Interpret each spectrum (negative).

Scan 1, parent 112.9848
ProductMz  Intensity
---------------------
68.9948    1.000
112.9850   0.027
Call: [M-H]- of C2HF3O2; best candidate, uncertain: Trifluoroacetic acid, O=C(O)C(F)(F)F. This scan alone may not settle the call. Confidence 0.55. RT = 3.5 min Energy setting: 57.
Candidates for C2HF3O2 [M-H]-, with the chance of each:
Trifluoroacetic acid, O=C(O)C(F)(F)F, p=0.55
not listed, p=0.45
Peak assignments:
112.9850 = precursor
68.9948 = CF3- loss of CO2

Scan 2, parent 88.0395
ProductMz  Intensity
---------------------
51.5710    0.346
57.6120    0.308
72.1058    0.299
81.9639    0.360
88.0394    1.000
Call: Ion formula probably C3H6NO2-. Possibly formed in the source. Much of the strong signal is not assigned to this ion. RT = 3.6 min Energy setting: 57.

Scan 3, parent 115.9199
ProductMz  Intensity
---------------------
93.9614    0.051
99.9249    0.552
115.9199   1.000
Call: Reads as inorganic or metal-containing ion. This scan alone may not settle the call. Confidence 0.78. The spectrum may be mixed. RT = 3.6 min Energy setting: 57.

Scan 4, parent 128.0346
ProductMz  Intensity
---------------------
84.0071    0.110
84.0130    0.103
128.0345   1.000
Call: Composition C5H6NO3-; not identified further. This scan alone may not settle the call. Confidence 0.90. RT = 3.6 min Energy setting: 57.
Peak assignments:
128.0345 = precursor
84.0071 = C3H2NO2- loss of C2H4O

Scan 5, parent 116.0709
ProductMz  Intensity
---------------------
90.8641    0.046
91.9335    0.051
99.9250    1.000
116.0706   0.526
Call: Ion formula probably C5H10NO2-. The spectrum may be mixed. RT = 3.6 min Energy setting: 57.

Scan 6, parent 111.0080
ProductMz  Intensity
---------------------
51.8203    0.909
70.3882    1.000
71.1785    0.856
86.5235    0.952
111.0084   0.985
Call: Ion formula probably C5H3O3-. This scan alone may not settle the call. Much of the strong signal is not assigned to this ion. RT = 3.6 min Energy setting: 57.

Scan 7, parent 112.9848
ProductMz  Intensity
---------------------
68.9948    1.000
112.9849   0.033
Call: Likely Trifluoroacetic acid, O=C(O)C(F)(F)F (C2HF3O2, [M-H]-). Likely class: Carboxylic acids and derivatives. This scan alone may not settle the call. Confidence 0.77. RT = 3.6 min Energy setting: 57.
Candidates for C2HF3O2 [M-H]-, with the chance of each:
Trifluoroacetic acid, O=C(O)C(F)(F)F, p=0.77
not listed, p=0.23
Peak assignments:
112.9849 = precursor
68.9948 = CF3- loss of CO2

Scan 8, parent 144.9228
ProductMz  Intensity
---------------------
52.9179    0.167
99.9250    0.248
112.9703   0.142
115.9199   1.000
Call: Reads as inorganic or metal-containing ion. Confidence 0.65. RT = 3.6 min Energy setting: 57.

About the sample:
Acquired on: Thermo Q Exactive HF hybrid Orbitrap
Preparation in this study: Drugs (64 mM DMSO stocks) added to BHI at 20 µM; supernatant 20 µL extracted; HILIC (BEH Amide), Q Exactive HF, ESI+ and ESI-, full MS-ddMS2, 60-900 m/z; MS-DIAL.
Run details: medium: Brain Heart Infusion; material: bacterial growth medium; dose: 20 µM; run type: medium control; treatment: Zolmitriptan
Study: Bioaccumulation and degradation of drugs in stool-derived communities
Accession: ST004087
